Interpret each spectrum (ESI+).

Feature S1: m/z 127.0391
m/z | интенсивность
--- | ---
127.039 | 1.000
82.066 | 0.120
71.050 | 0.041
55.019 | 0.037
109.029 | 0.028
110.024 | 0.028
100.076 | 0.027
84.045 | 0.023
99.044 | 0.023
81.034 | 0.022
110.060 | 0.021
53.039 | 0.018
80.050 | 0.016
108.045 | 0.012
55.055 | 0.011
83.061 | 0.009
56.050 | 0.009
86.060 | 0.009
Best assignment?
Ion formula probably C6H7O3+. RT 152 s.

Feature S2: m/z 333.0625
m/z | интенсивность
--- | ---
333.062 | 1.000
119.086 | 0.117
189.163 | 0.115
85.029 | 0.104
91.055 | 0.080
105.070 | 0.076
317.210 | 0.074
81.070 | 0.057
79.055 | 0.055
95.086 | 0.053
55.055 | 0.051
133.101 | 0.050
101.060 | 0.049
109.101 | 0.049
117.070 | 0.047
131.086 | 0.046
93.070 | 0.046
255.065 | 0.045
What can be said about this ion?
Fragments with one fitting formula: 133.101 C10H13+, 131.086 C10H11+, 119.086 C9H11+, 117.070 C9H9+, 109.101 C8H13+, 105.070 C8H9+, 95.086 C7H11+, 93.070 C7H9+, 91.055 C7H7+, 85.029 C4H5O2+, 81.070 C6H9+, 79.055 C6H7+, 55.055 C4H7+. Often a marker: 91.055 (benzyl or tropylium); isomers are possible. RT 151 s.

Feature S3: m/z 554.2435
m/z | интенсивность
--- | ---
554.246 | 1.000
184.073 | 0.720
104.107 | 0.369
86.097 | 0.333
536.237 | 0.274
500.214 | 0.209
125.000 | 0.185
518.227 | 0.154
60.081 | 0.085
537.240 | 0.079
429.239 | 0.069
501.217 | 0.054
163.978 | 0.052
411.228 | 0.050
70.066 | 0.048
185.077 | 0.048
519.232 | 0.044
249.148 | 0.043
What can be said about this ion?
Neutral losses: 3 H2O to 500.214. Fragments with one fitting formula: 104.107 C5H14NO+, 86.097 C5H12N+, 70.066 C4H8N+, 60.081 C3H10N+. Often a marker: 104.107 (choline); isomers are possible. RT 154 s.

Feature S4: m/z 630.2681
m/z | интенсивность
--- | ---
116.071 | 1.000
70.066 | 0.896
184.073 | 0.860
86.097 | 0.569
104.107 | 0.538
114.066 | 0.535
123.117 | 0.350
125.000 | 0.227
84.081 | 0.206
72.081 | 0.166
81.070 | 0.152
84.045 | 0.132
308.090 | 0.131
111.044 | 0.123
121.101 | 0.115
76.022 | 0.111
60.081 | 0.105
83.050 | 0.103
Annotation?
Fragments with one fitting formula: 123.117 C9H15+, 121.101 C9H13+, 116.071 C5H10NO2+, 114.066 C4H8N3O+, 111.044 C6H7O2+, 104.107 C5H14NO+, 86.097 C5H12N+, 84.081 C5H10N+, 84.045 C4H6NO+, 83.050 C5H7O+, 81.070 C6H9+, 72.081 C4H10N+, 70.066 C4H8N+, 60.081 C3H10N+. Often a marker: 104.107 (choline), 84.081 (lysine or pipecolate immonium), 70.066 (proline immonium); isomers are possible. RT 153 s.

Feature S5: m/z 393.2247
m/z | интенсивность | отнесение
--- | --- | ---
393.224 | 1.000 | precursor
149.023 | 0.183 | C8H5O3+
375.214 | 0.034 | C20H32NaO5+
150.027 | 0.023 | 
57.071 | 0.021 | C4H9+
71.086 | 0.021 | C5H11+
167.034 | 0.019 | C8H7O4+
391.208 | 0.018 | 
81.070 | 0.016 | C6H9+
107.086 | 0.013 | C8H11+
105.070 | 0.013 | C8H9+
355.263 | 0.011 | 
110.071 | 0.011 | 
67.055 | 0.011 | C5H7+
95.086 | 0.011 | C7H11+
93.070 | 0.010 | C7H9+
84.081 | 0.010 | 
145.100 | 0.009 | 
Annotation?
[M+Na]+ of C20H34O6; best candidate, uncertain: 6-keto-PGF1a, CCCCCC(O)C=CC1C(O)CC(O)C1CC(=O)CCCCC(=O)O. Class: Fatty Acyls. A better scan would help confirm this. RT 152 s.
Structure candidates for C20H34O6 [M+Na]+, most likely first: 6-keto-PGF1a, CCCCCC(O)C=CC1C(O)CC(O)C1CC(=O)CCCCC(=O)O 0.58; TXB2, CCCCCC(O)C=CC1OC(O)CC(O)C1CC=CCCCC(=O)O 0.10; 19R-Hydroxy-PGE1, CC(O)CCCC(O)C=CC1C(O)CC(=O)C1CCCCCCC(=O)O 0.05; other 0.27

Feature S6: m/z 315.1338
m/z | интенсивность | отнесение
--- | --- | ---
108.045 | 1.000 | C6H6NO+
156.077 | 0.947 | 
157.081 | 0.670 | 
109.048 | 0.667 | 
158.006 | 0.513 | 
227.118 | 0.454 | C14H15N2O+
92.050 | 0.441 | C6H6N+
255.112 | 0.407 | C15H15N2O2+
91.054 | 0.398 | C7H7+
159.010 | 0.397 | 
297.123 | 0.356 | C17H17N2O3+
287.138 | 0.356 | C16H19N2O3+
93.053 | 0.291 | 
81.070 | 0.278 | C6H9+
55.055 | 0.275 | C4H7+
105.070 | 0.264 | C8H9+
145.101 | 0.260 | C11H13+
93.070 | 0.248 | C7H9+
What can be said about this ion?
Ion C17H19N2O4+, likely [M+H]+ of C17H18N2O4; structure open. A better scan would help confirm this. RT 151 s.
Structure candidates for C17H18N2O4 [M+H]+, most likely first: C=CC1=C(C)C(=O)NC1=Cc1[nH]c(C=O)c(CCC(=O)O)c1C 0.20; C=CC1=C(C)C(=Cc2[nH]c(C=O)c(CCC(=O)O)c2C)NC1=O 0.04; other 0.76

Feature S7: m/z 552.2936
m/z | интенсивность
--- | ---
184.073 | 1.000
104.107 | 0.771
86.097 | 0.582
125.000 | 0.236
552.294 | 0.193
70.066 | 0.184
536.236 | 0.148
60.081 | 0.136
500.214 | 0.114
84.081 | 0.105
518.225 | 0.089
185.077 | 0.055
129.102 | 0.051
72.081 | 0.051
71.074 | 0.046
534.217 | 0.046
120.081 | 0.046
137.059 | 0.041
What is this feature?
Fragments with one fitting formula: 104.107 C5H14NO+, 86.097 C5H12N+, 84.081 C5H10N+, 72.081 C4H10N+, 70.066 C4H8N+, 60.081 C3H10N+. Often a marker: 104.107 (choline), 70.066 (proline immonium); isomers are possible. RT 152 s.

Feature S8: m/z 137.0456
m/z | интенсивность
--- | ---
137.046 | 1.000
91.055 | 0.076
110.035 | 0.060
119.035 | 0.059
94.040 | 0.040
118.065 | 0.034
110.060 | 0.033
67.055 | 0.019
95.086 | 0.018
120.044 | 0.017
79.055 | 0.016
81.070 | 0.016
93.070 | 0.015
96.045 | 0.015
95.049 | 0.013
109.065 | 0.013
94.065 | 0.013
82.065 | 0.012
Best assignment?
Ion C5H5N4O+, likely [M+H]+ of C5H4N4O; structure open. RT 155 s.

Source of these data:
Organism: Mus musculus
Acquired on: Q Exactive Plus
Treatment: infected, vehicle (water)
Time: 17 days after infection
Material: liver
Strain: C3H/HeJ
Method: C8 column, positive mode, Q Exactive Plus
Health: acute Chagas disease
Project: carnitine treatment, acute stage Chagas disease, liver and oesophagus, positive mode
